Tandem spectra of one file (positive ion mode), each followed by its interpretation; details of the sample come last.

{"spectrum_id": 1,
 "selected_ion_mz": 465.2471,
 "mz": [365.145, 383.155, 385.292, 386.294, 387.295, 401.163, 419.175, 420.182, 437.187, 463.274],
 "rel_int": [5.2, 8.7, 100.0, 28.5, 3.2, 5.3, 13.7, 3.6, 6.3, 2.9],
 "annotation": ["", "", "C20H42NaO5+", "", "", "", "", "", "", ""]}
ID: Tentatively CCCCCCCCCCCCOCCOCCOCCOCCOS(=O)(=O)O or a related isomer (C20H42O8S, [M+Na]+). Elutes at 501 s.
Structure candidates for C20H42O8S [M+Na]+, most likely first: CCCCCCCCCCCCOCCOCCOCCOCCOS(=O)(=O)O (0.66) | not listed (0.34)

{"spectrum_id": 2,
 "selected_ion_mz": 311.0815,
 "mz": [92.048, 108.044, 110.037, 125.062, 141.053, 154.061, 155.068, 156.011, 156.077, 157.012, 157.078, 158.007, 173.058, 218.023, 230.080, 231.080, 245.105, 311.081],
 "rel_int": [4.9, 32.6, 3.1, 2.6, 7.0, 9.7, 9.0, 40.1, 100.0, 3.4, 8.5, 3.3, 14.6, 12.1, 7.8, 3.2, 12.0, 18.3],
 "annotation": ["C6H6N+", "C6H6NO+", "", "", "", "C6H8N3O2+", "", "C6H6NO2S+", "C6H10N3O2+", "", "", "", "", "C6H8N3O4S+", "", "", "C12H13N4O2+", "C12H15N4O4S+ precursor"]}
ID: [M+H]+ of C12H14N4O4S, probably Sulfadimethoxine, COc1cc(NS(=O)(=O)c2ccc(N)cc2)nc(OC)n1. Class: Benzene and substituted derivatives. Elutes at 289 s.
Structure candidates for C12H14N4O4S [M+H]+, most likely first: Sulfadimethoxine, COc1cc(NS(=O)(=O)c2ccc(N)cc2)nc(OC)n1 (0.78) | sulphamoprine, COc1cc(OC)nc(NS(=O)(=O)c2ccc(N)cc2)n1 (0.09) | Sulfadoxine, COc1ncnc(NS(=O)(=O)c2ccc(N)cc2)c1OC (0.05) | not listed (0.08)

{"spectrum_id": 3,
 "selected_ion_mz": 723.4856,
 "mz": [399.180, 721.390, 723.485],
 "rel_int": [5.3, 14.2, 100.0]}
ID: Composition C35H72NaO13+; not identified further. Another ion of the same compound would help confirm this. Elutes at 489 s.

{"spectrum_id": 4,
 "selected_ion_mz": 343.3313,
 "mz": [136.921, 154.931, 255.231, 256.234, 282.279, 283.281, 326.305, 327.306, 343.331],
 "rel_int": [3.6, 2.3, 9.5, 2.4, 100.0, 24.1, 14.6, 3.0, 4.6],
 "annotation": ["", "", "C16H31O2+", "", "C18H36NO+", "", "C20H40NO2+", "", "C20H43N2O2+ precursor"]}
ID: Ion C20H43N2O2+, likely [M+H]+ of C20H42N2O2; structure open. Elutes at 446 s.
Structure candidates for C20H42N2O2 [M+H]+, most likely first: N-[2-(2-hydroxyethylamino)ethyl]hexadecanamide, CCCCCCCCCCCCCCCC(=O)NCCNCCO (0.30) | CCCCCCCCCCCCCCCC(=O)N(CCN)CCO (in silico) (0.09) | not listed (0.61)

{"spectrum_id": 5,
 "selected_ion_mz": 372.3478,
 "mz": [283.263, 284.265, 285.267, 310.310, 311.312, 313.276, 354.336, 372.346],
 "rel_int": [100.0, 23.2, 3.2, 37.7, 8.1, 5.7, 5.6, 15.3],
 "annotation": ["C18H35O2+", "", "", "C20H40NO+", "", "C19H37O3+", "C22H44NO2+", "C22H46NO3+ precursor"]}
ID: Ion C22H46NO3+, likely [M+H]+ of C22H45NO3; structure open. Elutes at 486 s.
Structure candidates for C22H46NO3 [M]+, most likely first: 2-hexadecanoyloxyethyl-(2-hydroxyethyl)-dimethylazanium, CCCCCCCCCCCCCCCC(=O)OCC[N+](C)(C)CCO (0.11) | not listed (0.89)

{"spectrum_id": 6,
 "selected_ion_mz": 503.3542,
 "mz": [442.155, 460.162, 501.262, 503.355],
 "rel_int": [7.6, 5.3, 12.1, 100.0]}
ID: Ion formula probably C25H52NaO8+. Another ion of the same compound would help confirm this. Elutes at 498 s.

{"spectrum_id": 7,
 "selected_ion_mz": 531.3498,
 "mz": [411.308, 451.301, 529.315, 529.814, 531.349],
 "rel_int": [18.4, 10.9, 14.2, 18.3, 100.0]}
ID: Ion formula probably C26H52NaO9+. A better scan would help confirm this. Elutes at 503 s.

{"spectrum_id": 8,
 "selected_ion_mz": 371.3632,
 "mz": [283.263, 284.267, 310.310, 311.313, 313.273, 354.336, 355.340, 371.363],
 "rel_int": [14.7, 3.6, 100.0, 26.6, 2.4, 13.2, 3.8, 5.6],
 "annotation": ["C18H35O2+", "", "C20H40NO+", "", "", "C22H44NO2+", "", "C22H47N2O2+ precursor"]}
ID: Ion C22H47N2O2+, likely [M+H]+ of C22H46N2O2; structure open. Elutes at 484 s.
Structure candidates for C22H46N2O2 [M+H]+, most likely first: N-[2-(2-hydroxyethylamino)ethyl]octadecanamide, CCCCCCCCCCCCCCCCCC(=O)NCCNCCO (0.30) | N-(2-aminoethyl)-N-(2-hydroxyethyl)octadecanamide, CCCCCCCCCCCCCCCCCC(=O)N(CCN)CCO (0.03) | not listed (0.67)

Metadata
Species named by the depositors: Homo sapiens
Acquired on: maXis
Preparation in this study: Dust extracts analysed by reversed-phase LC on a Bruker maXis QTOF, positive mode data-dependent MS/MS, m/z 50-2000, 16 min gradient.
Health: no asthma
Material: child mattress dust
Data set: Mattress Dust
Keywords: asthma
Repository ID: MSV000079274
